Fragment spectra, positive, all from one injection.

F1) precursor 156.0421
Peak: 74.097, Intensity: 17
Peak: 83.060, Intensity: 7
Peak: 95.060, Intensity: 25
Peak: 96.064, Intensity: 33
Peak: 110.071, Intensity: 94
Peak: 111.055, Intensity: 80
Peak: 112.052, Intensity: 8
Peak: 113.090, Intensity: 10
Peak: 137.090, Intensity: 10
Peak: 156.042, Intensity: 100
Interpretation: Ion formula C5H11KNO2+; adduct and structure open. This ion alone may not settle the call. Some main peaks are unassigned, so the spectrum may be mixed. It comes off at 0.2 min.

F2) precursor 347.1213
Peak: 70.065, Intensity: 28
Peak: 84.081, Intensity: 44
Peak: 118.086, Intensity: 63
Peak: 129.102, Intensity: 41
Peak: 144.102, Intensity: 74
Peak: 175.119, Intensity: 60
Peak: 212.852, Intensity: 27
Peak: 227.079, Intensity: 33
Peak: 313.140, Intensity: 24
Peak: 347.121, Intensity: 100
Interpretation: Small ions: 144.102 C7H14NO2+, 129.102 C6H13N2O+, 118.086 C5H12NO2+, 84.081 C5H10N+, 70.065 C4H8N+. Formula: undetermined. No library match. It comes off at 0.2 min.

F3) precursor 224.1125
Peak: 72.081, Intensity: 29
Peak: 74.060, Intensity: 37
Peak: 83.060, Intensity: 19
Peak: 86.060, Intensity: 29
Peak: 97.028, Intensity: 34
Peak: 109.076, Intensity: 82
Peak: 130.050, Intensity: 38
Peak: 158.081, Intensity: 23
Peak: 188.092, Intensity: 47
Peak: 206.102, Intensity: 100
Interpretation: Precursor loses H2O to 206.102, 2 H2O to 188.092. Small ions: 158.081 C7H12NO3+, 109.076 C6H9N2+, 86.060 C4H8NO+, 83.060 C4H7N2+, 74.060 C3H8NO+, 72.081 C4H10N+. Formula: undetermined. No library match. It comes off at 0.3 min.

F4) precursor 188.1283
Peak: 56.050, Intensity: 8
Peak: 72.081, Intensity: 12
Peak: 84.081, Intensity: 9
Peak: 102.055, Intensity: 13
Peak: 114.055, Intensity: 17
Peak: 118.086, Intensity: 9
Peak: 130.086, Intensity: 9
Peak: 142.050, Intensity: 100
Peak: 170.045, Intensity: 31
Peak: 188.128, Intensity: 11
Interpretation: Likely formula C9H17NO3 ([M+H]+, ion C9H18NO3+). Some main peaks are unassigned, so the spectrum may be mixed. It comes off at 0.4 min.

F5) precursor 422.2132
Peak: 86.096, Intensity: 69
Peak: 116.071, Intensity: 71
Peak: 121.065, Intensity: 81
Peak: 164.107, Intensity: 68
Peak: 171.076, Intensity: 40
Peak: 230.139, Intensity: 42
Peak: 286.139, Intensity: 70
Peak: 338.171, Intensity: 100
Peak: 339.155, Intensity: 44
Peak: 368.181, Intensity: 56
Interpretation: Precursor loses 3 H2O to 368.181. Small ions: 171.076 C7H11N2O3+, 164.107 C10H14NO+, 121.065 C8H9O+, 116.071 C5H10NO2+, 86.096 C5H12N+. Candidate ion formulas, none certain: C17H32N3O9+ 0.34. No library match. It comes off at 0.4 min.

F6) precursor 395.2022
Peak: 86.096, Intensity: 37 "C5H12N+"
Peak: 121.065, Intensity: 33 "C8H9O+"
Peak: 125.071, Intensity: 64 "C6H9N2O+"
Peak: 164.107, Intensity: 31 "C10H14NO+"
Peak: 198.076, Intensity: 18 "C9H12NO4+"
Peak: 257.113, Intensity: 97
Peak: 258.117, Intensity: 22
Peak: 311.160, Intensity: 100 "C15H23N2O5+ (loss of CH8O4)"
Peak: 312.164, Intensity: 21
Peak: 359.181, Intensity: 34 "C16H27N2O7+ (loss of 2 H2O)"
Interpretation: Ion formula probably C16H31N2O9+. This scan alone may not settle the call. Estimated probability 0.71. It comes off at 0.4 min.

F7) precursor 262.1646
Peak: 60.081, Intensity: 12 "C3H10N+"
Peak: 85.028, Intensity: 100 "C4H5O2+"
Peak: 86.096, Intensity: 13 "C5H12N+"
Peak: 136.076, Intensity: 31 "C8H10NO+"
Peak: 145.050, Intensity: 17 "C6H9O4+"
Peak: 200.128, Intensity: 30 "C10H18NO3+ (loss of C2H6O2)"
Peak: 216.032, Intensity: 34
Peak: 228.123, Intensity: 18 "C11H18NO4+ (loss of CH6O)"
Peak: 246.133, Intensity: 30 "C11H20NO5+ (loss of CH4)"
Peak: 262.165, Intensity: 82 "C12H24NO5+ precursor"
Interpretation: Likely formula C12H23NO5 ([M+H]+, ion C12H24NO5+). Estimated probability 0.83. It comes off at 0.4 min.

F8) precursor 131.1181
Peak: 69.070, Intensity: 3
Peak: 72.045, Intensity: 5 "C3H6NO+ (loss of C3H9N)"
Peak: 72.081, Intensity: 28 "C4H10N+ (loss of C2H5NO)"
Peak: 86.096, Intensity: 100 "C5H12N+ (loss of CH3NO)"
Peak: 90.055, Intensity: 24
Peak: 114.091, Intensity: 63 "C6H12NO+ (loss of NH3)"
Peak: 115.095, Intensity: 4
Peak: 131.118, Intensity: 9 "C6H15N2O+ precursor"
Interpretation: Ion formula probably C6H15N2O+. This scan alone may not settle the call. Estimated probability 0.70. It comes off at 0.4 min.

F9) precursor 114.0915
Peak: 55.055, Intensity: 9 "C4H7+ (loss of C2H5NO)"
Peak: 59.050, Intensity: 7 "C3H7O+ (loss of C3H5N)"
Peak: 60.045, Intensity: 11 "C2H6NO+ (loss of C4H6)"
Peak: 70.065, Intensity: 19 "C4H8N+ (loss of C2H4O)"
Peak: 72.045, Intensity: 18 "C3H6NO+ (loss of C3H6)"
Peak: 72.081, Intensity: 24 "C4H10N+ (loss of C2H2O)"
Peak: 72.937, Intensity: 34
Peak: 87.044, Intensity: 16
Peak: 90.948, Intensity: 10
Peak: 114.091, Intensity: 100 "C6H12NO+ precursor"
Interpretation: Ion formula C6H12NO+; adduct and structure open. Estimated probability 1.00. It comes off at 0.5 min.
Structure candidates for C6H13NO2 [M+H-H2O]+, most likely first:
  Aminocaproic acid, NCCCCCC(=O)O: 13%
  5-amino-3-methylpentanoic acid, CC(CCN)CC(=O)O: 4%
  none of these: 83%

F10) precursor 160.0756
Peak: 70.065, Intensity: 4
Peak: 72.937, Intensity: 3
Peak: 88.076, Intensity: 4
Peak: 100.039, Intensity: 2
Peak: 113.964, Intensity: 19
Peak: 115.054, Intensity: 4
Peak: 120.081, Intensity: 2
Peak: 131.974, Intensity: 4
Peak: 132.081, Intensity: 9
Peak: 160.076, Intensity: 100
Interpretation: Ion formula C10H10NO+; adduct and structure open. May be an in-source fragment. It comes off at 0.5 min.

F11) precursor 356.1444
Peak: 70.065, Intensity: 100 "C4H8N+"
Peak: 84.044, Intensity: 38 "C4H6NO+"
Peak: 102.055, Intensity: 39 "C4H8NO2+"
Peak: 130.050, Intensity: 58 "C5H8NO3+"
Peak: 131.118, Intensity: 10 "C6H15N2O+"
Peak: 147.077, Intensity: 50 "C5H11N2O3+"
Peak: 148.061, Intensity: 57 "C5H10NO4+"
Peak: 181.097, Intensity: 70 "C9H13N2O2+"
Peak: 183.113, Intensity: 16 "C9H15N2O2+"
Peak: 209.092, Intensity: 51 "C10H13N2O3+"
Interpretation: Likely formula C15H21N3O7 ([M+H]+, ion C15H22N3O7+). Class: Polypeptides. Estimated probability 0.90. It comes off at 0.6 min.
Structure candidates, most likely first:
  O=C(O)CCC(NC(=O)C1CCCN1C(=O)C1CCC(=O)N1)C(=O)O as [M+H]+ (in silico): 18%
  Glu-Pro-Glu, NC(CCC(=O)O)C(=O)N1CCCC1C(=O)NC(CCC(=O)O)C(=O)O as [M+H-H2O]+: 4%
  none of these: 78%

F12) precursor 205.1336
Peak: 58.066, Intensity: 31 "C3H8N+"
Peak: 100.076, Intensity: 100 "C5H10NO+"
Peak: 101.079, Intensity: 5
Peak: 142.086, Intensity: 5
Peak: 160.076, Intensity: 20 "C10H10NO+ (loss of C2H7N)"
Peak: 160.097, Intensity: 12
Interpretation: Ion formula probably C12H17N2O+. This ion alone may not settle the call. Estimated probability 0.68. It comes off at 0.6 min.

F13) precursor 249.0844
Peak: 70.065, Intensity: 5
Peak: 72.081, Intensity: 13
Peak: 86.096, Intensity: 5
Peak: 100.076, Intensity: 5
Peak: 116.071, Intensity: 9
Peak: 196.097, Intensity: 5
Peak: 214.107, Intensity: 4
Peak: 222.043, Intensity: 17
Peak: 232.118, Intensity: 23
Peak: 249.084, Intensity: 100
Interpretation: Ion formula C10H14N2NaO4+; adduct and structure open. This ion alone may not settle the call. It comes off at 0.6 min.

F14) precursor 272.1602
Peak: 70.065, Intensity: 19 "C4H8N+"
Peak: 72.081, Intensity: 13 "C4H10N+"
Peak: 84.044, Intensity: 17 "C4H6NO+"
Peak: 86.096, Intensity: 52 "C5H12N+"
Peak: 116.071, Intensity: 63 "C5H10NO2+"
Peak: 157.133, Intensity: 57 "C8H17N2O+"
Peak: 185.129, Intensity: 17 "C9H17N2O2+ (loss of C3H5NO2)"
Peak: 209.092, Intensity: 14 "C10H13N2O3+ (loss of C2H9NO)"
Peak: 227.102, Intensity: 100 "C10H15N2O4+ (loss of C2H7N)"
Peak: 228.106, Intensity: 9
Interpretation: Likely formula C12H21N3O4 ([M+H]+, ion C12H22N3O4+). Estimated probability 0.86. It comes off at 0.6 min.

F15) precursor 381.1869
Peak: 70.065, Intensity: 9 "C4H8N+"
Peak: 86.096, Intensity: 13 "C5H12N+"
Peak: 90.055, Intensity: 11 "C3H8NO2+"
Peak: 120.081, Intensity: 10 "C8H10N+"
Peak: 136.076, Intensity: 21 "C8H10NO+"
Peak: 201.123, Intensity: 19 "C9H17N2O3+"
Peak: 210.113, Intensity: 10
Peak: 220.118, Intensity: 25 "C9H18NO5+"
Peak: 297.144, Intensity: 100 "C14H21N2O5+ (loss of CH8O4)"
Peak: 298.148, Intensity: 17
Interpretation: Ion formula probably C15H29N2O9+. This spectrum alone may not be enough to confirm it. Estimated probability 0.68. It comes off at 0.7 min.

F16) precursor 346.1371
Peak: 70.065, Intensity: 14 "C4H8N+"
Peak: 72.081, Intensity: 25 "C4H10N+"
Peak: 84.081, Intensity: 17 "C5H10N+"
Peak: 86.096, Intensity: 25 "C5H12N+"
Peak: 118.086, Intensity: 18 "C5H12NO2+"
Peak: 121.028, Intensity: 16 "C7H5O2+"
Peak: 201.123, Intensity: 34 "C9H17N2O3+"
Peak: 231.074, Intensity: 35 "C10H12N2NaO3+"
Peak: 249.085, Intensity: 50 "C10H14N2NaO4+ (loss of C5H7NO)"
Peak: 346.137, Intensity: 100 "C15H21N3NaO5+ precursor"
Interpretation: Ion formula probably C15H21N3NaO5+. Estimated probability 0.76. It comes off at 0.8 min.

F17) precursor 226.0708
Peak: 70.065, Intensity: 70 "C4H8N+"
Peak: 90.977, Intensity: 49
Peak: 116.071, Intensity: 16
Peak: 136.076, Intensity: 13 "C8H10NO+ (loss of C2H2O4)"
Peak: 152.071, Intensity: 32 "C8H10NO2+ (loss of C2H2O3)"
Peak: 154.087, Intensity: 14 "C8H12NO2+ (loss of C2O3)"
Peak: 180.066, Intensity: 96 "C9H10NO3+ (loss of CH2O2)"
Peak: 182.081, Intensity: 39 "C9H12NO3+ (loss of CO2)"
Peak: 208.060, Intensity: 15 "C10H10NO4+ (loss of H2O)"
Peak: 226.071, Intensity: 100 "C10H12NO5+ precursor"
Interpretation: Likely formula C10H11NO5 ([M+H]+, ion C10H12NO5+). Estimated probability 0.75. It comes off at 0.9 min.

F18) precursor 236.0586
Peak: 56.050, Intensity: 9 "C3H6N+"
Peak: 61.011, Intensity: 34 "C2H5S+"
Peak: 90.977, Intensity: 7
Peak: 120.081, Intensity: 79 "C8H10N+"
Peak: 142.050, Intensity: 48 "C6H8NO3+ (loss of C2H6O2S)"
Peak: 166.086, Intensity: 100
Peak: 170.045, Intensity: 15 "C7H8NO4+ (loss of CH6OS)"
Peak: 188.055, Intensity: 27 "C7H10NO5+ (loss of CH4S)"
Peak: 190.053, Intensity: 17 "C7H12NO3S+ (loss of CH2O2)"
Peak: 192.066, Intensity: 16
Interpretation: Ion formula probably C8H14NO5S+. This spectrum alone may not be enough to confirm it. Estimated probability 0.76. It comes off at 1.0 min.
Structure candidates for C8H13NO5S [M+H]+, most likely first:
  2-[(2-carboxyacetyl)amino]-4-methylsulfanylbutanoic acid, CSCCC(NC(=O)CC(=O)O)C(=O)O (in silico): 11%
  none of these: 89%

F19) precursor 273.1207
Peak: 70.065, Intensity: 6 "C4H8N+"
Peak: 72.081, Intensity: 12 "C4H10N+"
Peak: 83.049, Intensity: 6 "C5H7O+"
Peak: 86.096, Intensity: 7 "C5H12N+"
Peak: 90.977, Intensity: 6
Peak: 105.003, Intensity: 4
Peak: 116.071, Intensity: 5 "C5H10NO2+"
Peak: 232.928, Intensity: 5
Peak: 256.045, Intensity: 7
Peak: 273.121, Intensity: 100 "C13H18N2NaO3+ precursor"
Interpretation: [M+Na]+ of C13H18N2O3; best candidate, uncertain: Caffeoyl putrescin, NCCCCNC(=O)C=Cc1ccc(O)c(O)c1. Class: Cinnamic acids and derivatives. This ion alone may not settle the call. Estimated probability 0.58. It comes off at 1.0 min.

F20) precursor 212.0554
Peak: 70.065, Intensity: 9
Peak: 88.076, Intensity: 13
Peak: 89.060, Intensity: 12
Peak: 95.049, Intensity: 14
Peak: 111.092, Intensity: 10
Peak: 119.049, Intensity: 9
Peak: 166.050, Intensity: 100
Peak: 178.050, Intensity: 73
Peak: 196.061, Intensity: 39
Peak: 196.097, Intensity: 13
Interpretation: Likely formula C9H9NO5 ([M+H]+, ion C9H10NO5+). It comes off at 1.1 min.

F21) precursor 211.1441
Peak: 70.065, Intensity: 3 "C4H8N+"
Peak: 88.076, Intensity: 3 "C4H10NO+"
Peak: 89.060, Intensity: 7
Peak: 101.060, Intensity: 6 "C5H9O2+"
Peak: 111.092, Intensity: 29 "C6H11N2+"
Peak: 120.045, Intensity: 3
Peak: 166.050, Intensity: 7
Peak: 166.086, Intensity: 6 "C9H12NO2+ (loss of C2H7N)"
Peak: 195.123, Intensity: 6
Peak: 211.144, Intensity: 100 "C11H19N2O2+ precursor"
Interpretation: Ion formula probably C11H19N2O2+. Estimated probability 0.83. It comes off at 1.1 min.

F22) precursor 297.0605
Peak: 61.047, Intensity: 5
Peak: 74.060, Intensity: 6
Peak: 84.081, Intensity: 8
Peak: 87.044, Intensity: 13 "C4H7O2+"
Peak: 102.055, Intensity: 6
Peak: 105.034, Intensity: 100 "C7H5O+"
Peak: 120.066, Intensity: 18
Peak: 178.036, Intensity: 23
Peak: 226.124, Intensity: 6
Peak: 232.927, Intensity: 7
Interpretation: Ion formula probably C13H13O8+. Estimated probability 0.55. It comes off at 1.3 min.

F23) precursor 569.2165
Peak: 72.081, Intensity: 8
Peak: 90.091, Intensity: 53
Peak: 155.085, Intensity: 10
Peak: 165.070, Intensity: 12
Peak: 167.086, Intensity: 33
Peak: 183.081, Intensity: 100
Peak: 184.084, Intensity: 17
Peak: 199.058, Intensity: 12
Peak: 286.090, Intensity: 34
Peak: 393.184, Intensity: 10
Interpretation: Precursor loses C6H8O6 to 393.184. Small ions: 155.085 C12H11+, 90.091 C4H12NO+, 72.081 C4H10N+. Formula: undetermined. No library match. It comes off at 1.3 min.

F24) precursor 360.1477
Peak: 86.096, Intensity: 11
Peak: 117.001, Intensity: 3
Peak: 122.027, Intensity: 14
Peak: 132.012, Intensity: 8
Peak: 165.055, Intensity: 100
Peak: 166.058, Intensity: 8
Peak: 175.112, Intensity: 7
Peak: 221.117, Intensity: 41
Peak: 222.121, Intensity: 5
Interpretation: Small ions: 86.096 C5H12N+. Candidate ion formulas, none certain: C16H26NO6S+ 0.36. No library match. It comes off at 1.4 min.

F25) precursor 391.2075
Peak: 57.070, Intensity: 13 "C4H9+"
Peak: 71.086, Intensity: 12 "C5H11+"
Peak: 90.091, Intensity: 6 "C4H12NO+"
Peak: 116.071, Intensity: 10 "C5H10NO2+"
Peak: 149.023, Intensity: 100 "C8H5O3+"
Peak: 167.034, Intensity: 7 "C8H7O4+"
Peak: 183.081, Intensity: 16 "C13H11O+"
Peak: 230.139, Intensity: 20 "C11H20NO4+"
Peak: 307.165, Intensity: 20 "C16H23N2O4+ (loss of CH8O4)"
Peak: 355.186, Intensity: 22 "C17H27N2O6+ (loss of 2 H2O)"
Interpretation: Ion formula probably C17H31N2O8+. This spectrum alone may not be enough to confirm it. Estimated probability 0.68. It comes off at 1.5 min.

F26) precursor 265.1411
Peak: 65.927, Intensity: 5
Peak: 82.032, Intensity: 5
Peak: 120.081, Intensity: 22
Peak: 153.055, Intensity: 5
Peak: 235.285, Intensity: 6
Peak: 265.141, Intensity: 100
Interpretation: Small ions: 120.081 C8H10N+. Formula: undetermined. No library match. It comes off at 1.5 min.

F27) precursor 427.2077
Peak: 70.065, Intensity: 17 "C4H8N+"
Peak: 120.081, Intensity: 52 "C8H10N+"
Peak: 145.029, Intensity: 17 "C9H5O2+"
Peak: 177.055, Intensity: 100 "C10H9O3+"
Peak: 196.097, Intensity: 12 "C10H14NO3+"
Peak: 198.092, Intensity: 19 "C13H12NO+"
Peak: 215.139, Intensity: 14 "C10H19N2O3+"
Peak: 265.155, Intensity: 16 "C14H21N2O3+"
Peak: 343.165, Intensity: 66 "C19H23N2O4+ (loss of CH8O4)"
Peak: 391.187, Intensity: 25 "C20H27N2O6+ (loss of 2 H2O)"
Interpretation: Likely formula C20H30N2O8 ([M+H]+, ion C20H31N2O8+). This scan alone may not settle the call. Estimated probability 0.83. It comes off at 1.5 min.
Structure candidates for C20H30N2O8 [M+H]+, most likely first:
  CC(C)C(NC(=O)C(Cc1ccccc1)NCC(=O)C(O)C(O)C(O)CO)C(=O)O (in silico): 11%
  none of these: 89%

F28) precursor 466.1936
Peak: 120.081, Intensity: 100 "C8H10N+"
Peak: 121.084, Intensity: 11
Peak: 159.076, Intensity: 38 "C6H11N2O3+"
Peak: 177.102, Intensity: 59 "C10H13N2O+"
Peak: 187.071, Intensity: 39 "C7H11N2O4+"
Peak: 205.097, Intensity: 16 "C11H13N2O2+"
Peak: 223.108, Intensity: 27 "C11H15N2O3+"
Peak: 226.083, Intensity: 6 "C9H12N3O4+"
Peak: 244.092, Intensity: 36 "C9H14N3O5+"
Peak: 280.129, Intensity: 10 "C13H18N3O4+"
Interpretation: Tentatively NC(CCC(=O)O)C(=O)NCC(=O)NCC(=O)NC(Cc1ccccc1)C(=O)NCC(=O)O or a related isomer (C20H27N5O8, [M+H]+). Class: Polypeptides. Estimated probability 0.52. It comes off at 1.6 min.

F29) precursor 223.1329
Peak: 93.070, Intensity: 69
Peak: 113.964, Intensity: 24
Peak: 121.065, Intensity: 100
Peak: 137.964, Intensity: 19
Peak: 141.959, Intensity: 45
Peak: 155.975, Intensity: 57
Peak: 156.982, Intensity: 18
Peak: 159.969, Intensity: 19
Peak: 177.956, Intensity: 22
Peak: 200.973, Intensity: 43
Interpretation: Ion formula C13H19O3+; adduct and structure open. This ion alone may not settle the call. Some main peaks are unassigned, so the spectrum may be mixed. It comes off at 1.6 min.

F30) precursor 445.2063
Peak: 70.065, Intensity: 100 "C4H8N+"
Peak: 72.041, Intensity: 7
Peak: 86.097, Intensity: 8 "C5H12N+"
Peak: 135.080, Intensity: 7 "C9H11O+"
Peak: 198.087, Intensity: 12 "C8H12N3O3+"
Peak: 217.118, Intensity: 40 "C9H17N2O4+"
Peak: 229.155, Intensity: 44 "C11H21N2O3+"
Peak: 247.133, Intensity: 15 "C15H19O3+"
Peak: 265.143, Intensity: 39
Peak: 359.372, Intensity: 7
Interpretation: Ion formula probably C20H30N4NaO6+. This ion alone may not settle the call. Estimated probability 0.74. It comes off at 1.9 min.

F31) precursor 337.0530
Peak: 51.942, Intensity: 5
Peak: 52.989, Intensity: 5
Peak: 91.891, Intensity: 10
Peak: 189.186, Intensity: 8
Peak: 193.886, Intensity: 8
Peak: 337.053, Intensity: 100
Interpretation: Reads as inorganic or metal-containing ion. Estimated probability 0.65. It comes off at 1.9 min.

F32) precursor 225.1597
Peak: 86.096, Intensity: 7 "C5H12N+"
Peak: 90.977, Intensity: 68
Peak: 121.065, Intensity: 100 "C8H9O+"
Peak: 122.068, Intensity: 11
Peak: 138.092, Intensity: 30 "C8H12NO+ (loss of C4H9NO)"
Peak: 162.008, Intensity: 7
Peak: 180.065, Intensity: 6
Peak: 180.102, Intensity: 71 "C10H14NO2+ (loss of C2H7N)"
Peak: 184.969, Intensity: 10
Peak: 208.943, Intensity: 8
Interpretation: Likely formula C12H17NO2 ([M+NH4]+, ion C12H21N2O2+). Class: Phenols. Estimated probability 0.81. It comes off at 2.0 min.

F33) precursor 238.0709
Peak: 89.060, Intensity: 61
Peak: 90.977, Intensity: 9
Peak: 106.065, Intensity: 100 "C7H8N+"
Peak: 107.049, Intensity: 10 "C7H7O+"
Peak: 133.086, Intensity: 28
Peak: 135.044, Intensity: 30 "C8H7O2+"
Peak: 192.066, Intensity: 88 "C10H10NO3+ (loss of CH2O2)"
Peak: 193.070, Intensity: 10
Peak: 195.123, Intensity: 8
Peak: 216.950, Intensity: 10
Interpretation: [M+H]+ of C11H11NO5; best candidate, uncertain: 3-[[carboxy(phenyl)methyl]amino]-3-oxopropanoic acid, O=C(O)CC(=O)NC(C(=O)O)c1ccccc1. Estimated probability 0.69. It comes off at 2.0 min.
Structure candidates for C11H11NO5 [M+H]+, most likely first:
  3-[[carboxy(phenyl)methyl]amino]-3-oxopropanoic acid, O=C(O)CC(=O)NC(C(=O)O)c1ccccc1: 69%
  none of these: 31%

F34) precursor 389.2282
Peak: 70.065, Intensity: 19 "C4H8N+"
Peak: 86.096, Intensity: 70 "C5H12N+"
Peak: 149.023, Intensity: 100 "C8H5O3+"
Peak: 164.107, Intensity: 39 "C10H14NO+"
Peak: 196.134, Intensity: 21 "C11H18NO2+"
Peak: 212.128, Intensity: 20 "C11H18NO3+"
Peak: 230.139, Intensity: 17 "C11H20NO4+"
Peak: 245.186, Intensity: 18 "C12H25N2O3+"
Peak: 323.196, Intensity: 76 "C17H27N2O4+ (loss of CH6O3)"
Peak: 371.218, Intensity: 22 "C18H31N2O6+ (loss of H2O)"
Interpretation: Ion formula probably C18H33N2O7+. Estimated probability 0.70. It comes off at 2.1 min.

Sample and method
Species: Homo sapiens
MS platform: Q Exactive
Study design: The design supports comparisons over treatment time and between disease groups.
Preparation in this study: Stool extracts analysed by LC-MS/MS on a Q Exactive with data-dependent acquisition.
Material: feces
Time: week 0
Clinical group: inflammatory bowel disease
Data set: Untargeted Metabolomics Samples UCSD
Keywords: untargeted metabolomics, LCMS
Accession: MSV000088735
